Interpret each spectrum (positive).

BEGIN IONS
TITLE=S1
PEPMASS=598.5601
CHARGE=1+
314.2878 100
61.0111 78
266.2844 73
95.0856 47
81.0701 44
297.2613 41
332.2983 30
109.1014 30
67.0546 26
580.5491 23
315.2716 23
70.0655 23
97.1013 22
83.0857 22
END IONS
Tentative composition C37H76NO2S+. (p = 0.62). Observed at 7.4 min.
Peak formulas, by exact mass: 580.5491: C37H74NOS+ loss of H2O; 332.2983: C19H42NOS+; 315.2716: C19H39OS+; 314.2878: C19H40NS+; 297.2613: C19H37S+; 266.2844: C18H36N+; 109.1014: C8H13+; 97.1013: C7H13+; 95.0856: C7H11+; 83.0857: C6H11+; 81.0701: C6H9+; 70.0655: C4H8N+; 67.0546: C5H7+; 61.0111: C2H5S+

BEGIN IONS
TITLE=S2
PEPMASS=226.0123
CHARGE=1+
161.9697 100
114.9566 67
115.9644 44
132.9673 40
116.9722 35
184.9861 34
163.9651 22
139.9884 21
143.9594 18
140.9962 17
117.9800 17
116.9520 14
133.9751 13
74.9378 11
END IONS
Likely inorganic or metal-containing ion. (p = 0.80). Observed at 7.6 min.

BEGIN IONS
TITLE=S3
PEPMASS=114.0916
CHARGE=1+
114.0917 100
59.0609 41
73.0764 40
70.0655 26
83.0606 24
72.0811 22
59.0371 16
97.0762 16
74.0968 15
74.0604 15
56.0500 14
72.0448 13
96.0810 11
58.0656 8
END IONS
Ion C6H12NO+, likely [M+H]+ of C6H11NO; structure open. (p = 0.77). Observed at 7.4 min.
Peak formulas, by exact mass: 114.0917: C6H12NO+ precursor; 96.0810: C6H10N+ loss of H2O; 74.0604: C3H8NO+ loss of C3H4; 72.0811: C4H10N+ loss of C2H2O; 72.0448: C3H6NO+ loss of C3H6; 70.0655: C4H8N+ loss of C2H4O; 58.0656: C3H8N+ loss of C3H4O; 56.0500: C3H6N+ loss of C3H6O
Candidates for C6H11NO [M+H]+, with the chance of each: Caprolactam, OC1=NCCCCC1 (0.48); 3-iminohexan-2-one, CCCC(=N)C(C)=O (0.06); other (0.46)

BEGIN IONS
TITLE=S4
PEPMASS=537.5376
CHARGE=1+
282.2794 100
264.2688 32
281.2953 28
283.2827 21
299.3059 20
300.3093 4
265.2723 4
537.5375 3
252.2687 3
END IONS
Tentative composition C34H69N2O2+. (p = 0.63). Observed at 7.6 min.
Peak formulas, by exact mass: 537.5375: C34H69N2O2+ precursor; 299.3059: C18H39N2O+; 282.2794: C18H36NO+; 281.2953: C18H37N2+; 264.2688: C18H34N+
Candidates for C34H68N2O2 [M+H]+, with the chance of each: N-[2-(hexadecanoylamino)ethyl]hexadecanamide, CCCCCCCCCCCCCCCC(=O)NCCNC(=O)CCCCCCCCCCCCCCC (0.33); N-(2-aminoethyl)-N-hexadecanoylhexadecanamide, CCCCCCCCCCCCCCCC(=O)N(CCN)C(=O)CCCCCCCCCCCCCCC (0.04); other (0.63)

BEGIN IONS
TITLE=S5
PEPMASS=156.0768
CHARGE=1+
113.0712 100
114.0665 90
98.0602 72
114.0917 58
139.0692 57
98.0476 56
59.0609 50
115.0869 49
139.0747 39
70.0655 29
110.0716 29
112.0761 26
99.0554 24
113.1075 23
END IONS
Ion C6H10N3O2+, likely [M+H]+ of C6H9N3O2; structure open. (p = 0.82). Observed at 7.6 min.
Peak formulas, by exact mass: 139.0747: C6H9N3O+•; 114.0665: C4H8N3O+ loss of C2H2O; 113.0712: C5H9N2O+ loss of HNCO; 110.0716: C5H8N3+ loss of CH2O2; 99.0554: C4H7N2O+ loss of C2H3NO; 98.0602: C5H8NO+ loss of CH2N2O; 70.0655: C4H8N+ loss of C2H2N2O2; 59.0609: C2H7N2+ loss of C4H3NO2

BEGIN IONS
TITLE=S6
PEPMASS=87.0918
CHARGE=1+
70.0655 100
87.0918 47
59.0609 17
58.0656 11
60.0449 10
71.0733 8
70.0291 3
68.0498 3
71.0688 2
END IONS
[M+H]+ of C4H10N2; best candidate, uncertain: Piperazine, C1CNCCN1. (p = 0.69). Observed at 7.7 min.
Peak formulas, by exact mass: 87.0918: C4H11N2+ precursor; 70.0655: C4H8N+ loss of NH3; 59.0609: C2H7N2+ loss of C2H4; 58.0656: C3H8N+ loss of CH3N
Candidates for C4H10N2 [M+H]+, with the chance of each: Piperazine, C1CNCCN1 (0.69); pyrrolidin-3-amine, NC1CCNC1 (0.04); other (0.27)

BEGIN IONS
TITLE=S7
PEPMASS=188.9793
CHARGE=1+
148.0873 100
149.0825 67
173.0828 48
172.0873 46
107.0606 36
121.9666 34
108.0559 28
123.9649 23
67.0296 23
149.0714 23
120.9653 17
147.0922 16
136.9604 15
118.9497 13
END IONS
No annotation. Observed at 7.6 min.

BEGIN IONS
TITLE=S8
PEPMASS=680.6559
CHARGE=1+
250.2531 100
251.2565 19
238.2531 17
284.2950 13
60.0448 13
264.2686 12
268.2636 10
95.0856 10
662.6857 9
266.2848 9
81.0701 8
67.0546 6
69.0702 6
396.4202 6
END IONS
Ion C43H86NO4+, likely [M+H]+ of C43H85NO4; structure open. (p = 0.78). Observed at 7.5 min.
Peak formulas, by exact mass: 396.4202: C26H54NO+; 284.2950: C18H38NO+; 268.2636: C17H34NO+; 266.2848: C18H36N+; 264.2686: C18H34N+; 250.2531: C17H32N+; 238.2531: C16H32N+; 95.0856: C7H11+; 81.0701: C6H9+; 69.0702: C5H9+; 67.0546: C5H7+; 60.0448: C2H6NO+

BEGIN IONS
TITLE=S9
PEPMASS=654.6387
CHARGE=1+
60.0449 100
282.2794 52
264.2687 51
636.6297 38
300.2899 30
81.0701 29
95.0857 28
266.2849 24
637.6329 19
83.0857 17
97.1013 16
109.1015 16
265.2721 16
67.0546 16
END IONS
A weak lead: Cer 41:0;O3, C41H83NO4, [M+H]+. (p = 0.57). Observed at 7.5 min.
Peak formulas, by exact mass: 636.6297: C41H82NO3+ loss of H2O; 300.2899: C18H38NO2+; 282.2794: C18H36NO+; 266.2849: C18H36N+; 264.2687: C18H34N+; 109.1015: C8H13+; 97.1013: C7H13+; 95.0857: C7H11+; 83.0857: C6H11+; 81.0701: C6H9+; 67.0546: C5H7+; 60.0449: C2H6NO+

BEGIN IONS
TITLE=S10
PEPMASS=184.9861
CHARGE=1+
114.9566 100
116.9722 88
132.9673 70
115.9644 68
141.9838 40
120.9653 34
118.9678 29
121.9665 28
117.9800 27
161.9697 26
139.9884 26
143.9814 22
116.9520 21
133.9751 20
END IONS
Likely inorganic or metal-containing ion. (p = 0.80). Observed at 7.5 min.

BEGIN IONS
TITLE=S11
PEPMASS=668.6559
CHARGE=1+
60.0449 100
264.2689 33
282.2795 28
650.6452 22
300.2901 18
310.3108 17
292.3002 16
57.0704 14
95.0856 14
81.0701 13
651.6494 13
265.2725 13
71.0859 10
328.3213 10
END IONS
Likely the lipid Cer 42:0;O3 (C42H85NO4, [M+H]+). (p = 0.73). Observed at 7.4 min.
Peak formulas, by exact mass: 650.6452: C42H84NO3+ loss of H2O; 328.3213: C20H42NO2+; 310.3108: C20H40NO+; 300.2901: C18H38NO2+; 292.3002: C20H38N+; 282.2795: C18H36NO+; 264.2689: C18H34N+; 95.0856: C7H11+; 81.0701: C6H9+; 71.0859: C5H11+; 60.0449: C2H6NO+; 57.0704: C4H9+

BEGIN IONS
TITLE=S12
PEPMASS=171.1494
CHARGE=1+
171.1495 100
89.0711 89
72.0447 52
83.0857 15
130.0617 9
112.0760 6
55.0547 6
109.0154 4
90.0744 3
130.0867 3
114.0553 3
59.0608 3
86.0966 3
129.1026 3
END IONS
Ion C9H19N2O+, likely [M+H]+ of C9H18N2O; structure open. (p = 0.88). Observed at 7.3 min.
Peak formulas, by exact mass: 171.1495: C9H19N2O+ precursor; 112.0760: C6H10NO+ loss of C3H9N; 89.0711: C3H9N2O+ loss of C6H10; 83.0857: C6H11+ loss of C3H8N2O; 72.0447: C3H6NO+ loss of C6H13N; 55.0547: C4H7+
Candidates for C9H18N2O [M+H]+, with the chance of each: 3-Cyclohexyl-1,1-dimethylurea, CN(C)C(=O)NC1CCCCC1 (0.27); other (0.73)

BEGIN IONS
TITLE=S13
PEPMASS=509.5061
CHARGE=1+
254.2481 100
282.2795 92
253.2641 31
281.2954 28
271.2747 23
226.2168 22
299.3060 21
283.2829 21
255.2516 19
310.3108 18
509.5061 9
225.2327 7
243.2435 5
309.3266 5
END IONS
Likely N-[2-(tetradecanoylamino)ethyl]hexadecanamide, CCCCCCCCCCCCCCCC(=O)NCCNC(=O)CCCCCCCCCCCCC or a close isomer (C32H64N2O2, [M+H]+). (p = 0.78). Observed at 7.6 min.
Peak formulas, by exact mass: 509.5061: C32H65N2O2+ precursor; 310.3108: C20H40NO+; 309.3266: C20H41N2+; 299.3060: C18H39N2O+; 282.2795: C18H36NO+; 281.2954: C18H37N2+; 271.2747: C16H35N2O+; 254.2481: C16H32NO+; 253.2641: C16H33N2+; 243.2435: C14H31N2O+; 226.2168: C14H28NO+; 225.2327: C14H29N2+
Candidates for C32H64N2O2 [M+H]+, with the chance of each: N-[2-(tetradecanoylamino)ethyl]hexadecanamide, CCCCCCCCCCCCCCCC(=O)NCCNC(=O)CCCCCCCCCCCCC (0.78); other (0.22)

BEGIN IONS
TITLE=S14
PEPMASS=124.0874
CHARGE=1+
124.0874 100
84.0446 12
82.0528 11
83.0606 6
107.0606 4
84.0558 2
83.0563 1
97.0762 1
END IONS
Ion formula C6H10N3+; adduct and structure open. (p = 0.98). Observed at 7.6 min.
Peak formulas, by exact mass: 124.0874: C6H10N3+ precursor; 107.0606: C6H7N2+ loss of NH3; 97.0762: C5H9N2+ loss of HCN; 84.0558: C3H6N3+ loss of C3H4; 83.0606: C4H7N2+ loss of C2H3N

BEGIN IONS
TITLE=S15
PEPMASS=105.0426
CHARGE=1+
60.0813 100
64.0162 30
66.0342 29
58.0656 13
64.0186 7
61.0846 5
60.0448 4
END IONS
Ion formula C4H6N2Na+; adduct and structure open. This ion alone may not settle the call. Observed at 7.4 min.

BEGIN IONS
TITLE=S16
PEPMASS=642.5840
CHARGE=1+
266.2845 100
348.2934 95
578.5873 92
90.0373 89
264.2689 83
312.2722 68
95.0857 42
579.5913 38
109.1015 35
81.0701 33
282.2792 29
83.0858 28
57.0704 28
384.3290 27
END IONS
Ion C39H80NO3S+, likely [M+H]+ of C39H79NO3S; structure open. (p = 0.82). Observed at 7.3 min.
Peak formulas, by exact mass: 578.5873: C38H76NO2+ loss of CH4OS; 384.3290: C23H46NOS+; 348.2934: C19H42NO2S+; 312.2722: C19H38NS+; 282.2792: C18H36NO+; 266.2845: C18H36N+; 264.2689: C18H34N+; 109.1015: C8H13+; 95.0857: C7H11+; 90.0373: C3H8NS+; 83.0858: C6H11+; 81.0701: C6H9+; 57.0704: C4H9+

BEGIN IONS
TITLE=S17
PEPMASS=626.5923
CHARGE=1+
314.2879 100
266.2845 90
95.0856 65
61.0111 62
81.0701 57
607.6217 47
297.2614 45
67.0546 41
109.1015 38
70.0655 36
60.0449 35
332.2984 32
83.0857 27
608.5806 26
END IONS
Tentative composition C39H80NO2S+. (p = 0.59). Observed at 7.5 min.
Peak formulas, by exact mass: 608.5806: C39H78NOS+ loss of H2O; 332.2984: C19H42NOS+; 314.2879: C19H40NS+; 297.2614: C19H37S+; 266.2845: C18H36N+; 109.1015: C8H13+; 95.0856: C7H11+; 83.0857: C6H11+; 81.0701: C6H9+; 70.0655: C4H8N+; 67.0546: C5H7+; 61.0111: C2H5S+; 60.0449: C2H6NO+
Candidates for C39H79NO2S [M+H]+, with the chance of each: CCCCCCCCCCCCCCCCCCCC(=O)NC(CSC)C(O)CCCCCCCCCCCCCCC (in silico) (0.12); other (0.88)

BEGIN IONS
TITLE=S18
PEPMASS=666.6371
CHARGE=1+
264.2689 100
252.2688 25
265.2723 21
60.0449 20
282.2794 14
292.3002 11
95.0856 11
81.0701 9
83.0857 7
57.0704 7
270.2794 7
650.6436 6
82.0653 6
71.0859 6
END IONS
Likely the lipid Cer 42:1;O3 (C42H83NO4, [M+H]+). (p = 0.84). Observed at 7.2 min.
Peak formulas, by exact mass: 292.3002: C20H38N+; 282.2794: C18H36NO+; 270.2794: C17H36NO+; 264.2689: C18H34N+; 252.2688: C17H34N+; 95.0856: C7H11+; 83.0857: C6H11+; 82.0653: C5H8N+; 81.0701: C6H9+; 71.0859: C5H11+; 60.0449: C2H6NO+; 57.0704: C4H9+

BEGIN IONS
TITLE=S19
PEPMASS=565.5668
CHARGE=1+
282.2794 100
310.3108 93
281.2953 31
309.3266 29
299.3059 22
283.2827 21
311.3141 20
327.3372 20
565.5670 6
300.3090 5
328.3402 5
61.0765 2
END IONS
Likely N-[2-(hexadecanoylamino)ethyl]octadecanamide, CCCCCCCCCCCCCCCCCC(=O)NCCNC(=O)CCCCCCCCCCCCCCC or a close isomer (C36H72N2O2, [M+H]+). (p = 0.73). Observed at 7.5 min.
Peak formulas, by exact mass: 565.5670: C36H73N2O2+ precursor; 327.3372: C20H43N2O+; 310.3108: C20H40NO+; 309.3266: C20H41N2+; 299.3059: C18H39N2O+; 282.2794: C18H36NO+; 281.2953: C18H37N2+
Candidates for C36H72N2O2 [M+H]+, with the chance of each: N-[2-(hexadecanoylamino)ethyl]octadecanamide, CCCCCCCCCCCCCCCCCC(=O)NCCNC(=O)CCCCCCCCCCCCCCC (0.73); other (0.27)

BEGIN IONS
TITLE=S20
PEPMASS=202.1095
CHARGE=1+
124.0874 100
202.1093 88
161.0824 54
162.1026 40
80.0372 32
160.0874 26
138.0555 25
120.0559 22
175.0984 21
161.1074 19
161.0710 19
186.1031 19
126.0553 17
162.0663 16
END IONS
Tentative composition C10H12N5+. This spectrum alone may not be enough to confirm it. (p = 0.76). Observed at 7.6 min.
Peak formulas, by exact mass: 202.1093: C10H12N5+ precursor; 175.0984: C9H11N4+ loss of HCN; 162.1026: C9H12N3+ loss of CN2; 161.0824: C8H9N4+ loss of C2H3N; 160.0874: C9H10N3+ loss of CH2N2; 124.0874: C6H10N3+ loss of C4H2N2; 120.0559: C6H6N3+ loss of C4H6N2; 80.0372: C4H4N2+•

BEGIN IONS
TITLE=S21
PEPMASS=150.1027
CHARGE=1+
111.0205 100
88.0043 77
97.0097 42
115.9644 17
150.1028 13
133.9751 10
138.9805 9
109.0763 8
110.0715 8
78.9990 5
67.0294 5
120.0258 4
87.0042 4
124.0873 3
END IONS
Tentative composition C8H12N3+. This spectrum alone may not be enough to confirm it. Some main peaks are unassigned, so the spectrum may be mixed. Observed at 7.3 min.

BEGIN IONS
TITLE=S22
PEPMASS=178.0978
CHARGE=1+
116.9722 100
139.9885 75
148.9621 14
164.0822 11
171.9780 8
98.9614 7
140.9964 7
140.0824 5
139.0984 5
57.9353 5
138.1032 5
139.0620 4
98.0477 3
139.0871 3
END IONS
Tentative composition C9H12N3O+. A better scan would help confirm this. Some main peaks are unassigned, so the spectrum may be mixed. Observed at 7.6 min.

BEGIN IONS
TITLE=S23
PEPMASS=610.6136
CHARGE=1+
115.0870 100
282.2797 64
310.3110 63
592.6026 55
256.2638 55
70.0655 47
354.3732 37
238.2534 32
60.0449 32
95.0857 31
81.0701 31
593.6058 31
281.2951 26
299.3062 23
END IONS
Ion formula C39H80NO3+; adduct and structure open. A better scan would help confirm this. (p = 0.92). Observed at 7.3 min.
Peak formulas, by exact mass: 592.6026: C39H78NO2+ loss of H2O; 354.3732: C23H48NO+; 310.3110: C20H40NO+; 282.2797: C18H36NO+; 256.2638: C16H34NO+; 238.2534: C16H32N+; 95.0857: C7H11+; 81.0701: C6H9+; 70.0655: C4H8N+; 60.0449: C2H6NO+

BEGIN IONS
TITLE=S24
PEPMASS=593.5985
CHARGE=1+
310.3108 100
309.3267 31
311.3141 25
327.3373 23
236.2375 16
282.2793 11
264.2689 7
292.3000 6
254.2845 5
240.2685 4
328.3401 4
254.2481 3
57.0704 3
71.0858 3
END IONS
Likely CCCCCCCCCCCCCCCCCC(=O)NCCNC(=O)CCCCCCCCCCCCCCCCC or a close isomer (C38H76N2O2, [M+H]+). (p = 0.73). Observed at 7.5 min.
Peak formulas, by exact mass: 327.3373: C20H43N2O+; 310.3108: C20H40NO+; 309.3267: C20H41N2+; 292.3000: C20H38N+; 282.2793: C18H36NO+; 264.2689: C18H34N+; 254.2845: C17H36N+; 240.2685: C16H34N+; 236.2375: C16H30N+
Candidates for C38H76N2O2 [M+H]+, with the chance of each: CCCCCCCCCCCCCCCCCC(=O)NCCNC(=O)CCCCCCCCCCCCCCCCC (0.73); other (0.27)

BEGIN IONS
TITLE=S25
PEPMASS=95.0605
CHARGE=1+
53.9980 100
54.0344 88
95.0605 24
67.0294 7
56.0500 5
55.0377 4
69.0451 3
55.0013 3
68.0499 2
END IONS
Ion formula C5H7N2+; adduct and structure open. Observed at 7.6 min.

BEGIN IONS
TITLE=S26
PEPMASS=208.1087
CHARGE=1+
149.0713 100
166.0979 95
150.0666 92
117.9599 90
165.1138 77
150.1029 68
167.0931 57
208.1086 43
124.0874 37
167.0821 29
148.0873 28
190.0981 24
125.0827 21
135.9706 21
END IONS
Ion C10H14N3O2+, likely [M+H]+ of C10H13N3O2; structure open. A better scan would help confirm this. (p = 0.73). Observed at 7.3 min.
Peak formulas, by exact mass: 208.1086: C10H14N3O2+ precursor; 190.0981: C10H12N3O+ loss of H2O; 167.0821: C8H11N2O2+ loss of C2H3N; 166.0979: C8H12N3O+ loss of C2H2O; 150.1029: C8H12N3+ loss of C2H2O2; 150.0666: C7H8N3O+ loss of C3H6O; 149.0713: C8H9N2O+ loss of C2H5NO; 148.0873: C8H10N3+ loss of C2H4O2; 124.0874: C6H10N3+ loss of C4H4O2

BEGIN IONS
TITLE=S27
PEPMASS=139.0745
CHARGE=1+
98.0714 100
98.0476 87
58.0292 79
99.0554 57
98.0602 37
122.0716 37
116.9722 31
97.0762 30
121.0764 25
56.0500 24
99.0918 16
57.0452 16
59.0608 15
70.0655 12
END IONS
Fragments with one fitting formula: 122.0716 C6H8N3+, 99.0554 C4H7N2O+, 98.0714 C4H8N3+, 97.0762 C5H9N2+, 70.0655 C4H8N+, 59.0608 C2H7N2+. Observed at 7.6 min.

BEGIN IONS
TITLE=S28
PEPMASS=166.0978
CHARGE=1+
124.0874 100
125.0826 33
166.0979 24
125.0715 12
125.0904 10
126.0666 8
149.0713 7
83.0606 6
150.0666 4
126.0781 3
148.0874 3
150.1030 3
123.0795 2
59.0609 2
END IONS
Ion C8H12N3O+, likely [M+H]+ of C8H11N3O; structure open. (p = 0.89). Observed at 7.6 min.
Peak formulas, by exact mass: 166.0979: C8H12N3O+ precursor; 149.0713: C8H9N2O+ loss of NH3; 126.0666: C5H8N3O+ loss of C3H4; 125.0715: C6H9N2O+ loss of C2H3N; 124.0874: C6H10N3+ loss of C2H2O; 83.0606: C4H7N2+ loss of C4H5NO
Candidates for C8H11N3O [M+H]+, with the chance of each: N-(2,5-dimethylpyrimidin-4-yl)acetamide, CC(=O)Nc1nc(C)ncc1C (in silico) (0.09); CC(=O)Nc1cnc(C)nc1C (in silico) (0.04); CC(=O)Nc1nc(C)cnc1C (in silico) (0.04); other (0.83)

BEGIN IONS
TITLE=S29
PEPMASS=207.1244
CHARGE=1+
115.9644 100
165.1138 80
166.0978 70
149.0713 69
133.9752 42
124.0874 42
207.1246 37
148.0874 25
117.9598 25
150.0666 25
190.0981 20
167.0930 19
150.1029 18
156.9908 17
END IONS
Ion formula C10H15N4O+; adduct and structure open. A better scan would help confirm this. (p = 0.97). Observed at 7.6 min.
Peak formulas, by exact mass: 207.1246: C10H15N4O+ precursor; 190.0981: C10H12N3O+ loss of NH3; 167.0930: C7H11N4O+ loss of C3H4; 166.0978: C8H12N3O+ loss of C2H3N; 165.1138: C8H13N4+ loss of C2H2O; 150.1029: C8H12N3+ loss of C2H3NO; 150.0666: C7H8N3O+ loss of C3H7N; 149.0713: C8H9N2O+ loss of C2H6N2; 148.0874: C8H10N3+ loss of C2H5NO; 124.0874: C6H10N3+ loss of C4H5NO

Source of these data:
Acquired on: Q-Exactive
Run type: blank
Data set: assorted dataset
Accession: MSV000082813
